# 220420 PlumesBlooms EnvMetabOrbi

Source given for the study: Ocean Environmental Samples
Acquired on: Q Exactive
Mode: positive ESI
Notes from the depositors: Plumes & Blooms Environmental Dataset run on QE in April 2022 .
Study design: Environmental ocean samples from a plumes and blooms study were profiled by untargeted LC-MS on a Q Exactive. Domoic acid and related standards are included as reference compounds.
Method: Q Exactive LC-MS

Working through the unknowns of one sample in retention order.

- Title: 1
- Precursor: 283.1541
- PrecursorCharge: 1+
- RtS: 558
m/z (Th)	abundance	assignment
283.1514	12	precursor
265.1810	3
251.1657	3
251.1282	17	C14H19O4+ (CH4O lost)
241.1438	40	C13H21O4+ (C2H2O lost)
233.1539	12
223.1330	100	C13H19O3+ (C2H4O2 lost)
219.1350	3
219.1018	18	C13H15O3+ (C2H8O2 lost)
209.1171	18	C12H17O3+ (C3H6O2 lost)
193.1224	11	C12H17O2+ (C3H6O3 lost)
191.1068	46	C12H15O2+ (C3H8O3 lost)
187.1483	4
177.0910	5	C11H13O2+
173.1326	3
173.0958	4
163.1120	5	C11H15O+
159.1167	3
151.0755	4	C9H11O2+
149.0963	4
149.0599	12	C9H9O2+
145.1015	5
131.0857	4	C10H11+
121.1014	4
121.0648	3
119.0859	4
111.0806	4
109.1014	4
109.0650	3
107.0855	5	C8H11+
105.0699	4
95.0855	5	C7H11+
93.0700	4
85.0650	12	C5H9O+
81.0700	4	C6H9+
79.0545	4	C6H7+
END
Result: C15H23O5+; most likely C15H22O5 as [M+H]+. No structure assigned.

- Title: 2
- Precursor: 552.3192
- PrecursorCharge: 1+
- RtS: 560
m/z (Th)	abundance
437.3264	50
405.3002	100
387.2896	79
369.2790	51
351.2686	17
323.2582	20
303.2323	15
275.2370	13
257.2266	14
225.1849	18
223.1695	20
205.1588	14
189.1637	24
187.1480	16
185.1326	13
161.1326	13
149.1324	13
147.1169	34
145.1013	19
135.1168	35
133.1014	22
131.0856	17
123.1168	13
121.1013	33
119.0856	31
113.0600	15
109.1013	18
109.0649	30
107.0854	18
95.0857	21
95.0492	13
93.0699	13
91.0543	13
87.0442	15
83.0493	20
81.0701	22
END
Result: By mass alone: 161.1326 C12H17+, 149.1324 C11H17+, 147.1169 C11H15+, 135.1168 C10H15+, 131.0856 C10H11+, 123.1168 C9H15+, 121.1013 C9H13+, 119.0856 C9H11+, 113.0600 C6H9O2+, 109.1013 C8H13+, 109.0649 C7H9O+, 107.0854 C8H11+, 95.0857 C7H11+, 95.0492 C6H7O+, 93.0699 C7H9+, 91.0543 C7H7+, 87.0442 C4H7O2+, 83.0493 C5H7O+, 81.0701 C6H9+. No confident formula. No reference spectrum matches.

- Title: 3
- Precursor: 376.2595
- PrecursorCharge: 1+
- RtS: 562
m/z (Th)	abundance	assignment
376.2595	100	precursor
359.1850	10
341.2109	5
341.1750	11
327.1591	6
309.1466	17
302.1864	13	C17H24N3O2+ (C4H10O lost)
299.1640	5
293.1856	6	C16H25N2O3+ (C5H9N lost)
292.2021	4	C16H26N3O2+ (C5H8O lost)
281.1534	4
277.1202	8
209.1317	6
183.1169	6	C14H15+
161.0960	4	C11H13O+
159.1166	5	C12H15+
157.0862	48	C8H13O3+
149.0959	4	C10H13O+
145.1008	4
133.1011	4
125.0597	11	C7H9O2+
123.0805	4	C8H11O+
121.1015	5	C9H13+
119.0857	7	C9H11+
115.0756	12	C6H11O2+
109.0648	4	C7H9O+
107.0858	8	C8H11+
105.0701	5	C8H9+
97.0649	9	C6H9O+
95.0855	7	C7H11+
95.0494	5	C6H7O+
93.0701	5	C7H9+
91.0543	6	C7H7+
83.0493	5	C5H7O+
81.0702	9	C6H9+
79.0544	6	C6H7+
END
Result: C21H34N3O3+; most likely C21H33N3O3 as [M+H]+. No structure assigned. A better scan would help confirm this.
Structure candidates for C21H33N3O3 [M+H]+, most likely first: CC(C)(C)C(=O)Nc1cc(NC(=O)C(C)(C)C)cc(NC(=O)C(C)(C)C)c1: 0.19; not listed: 0.81
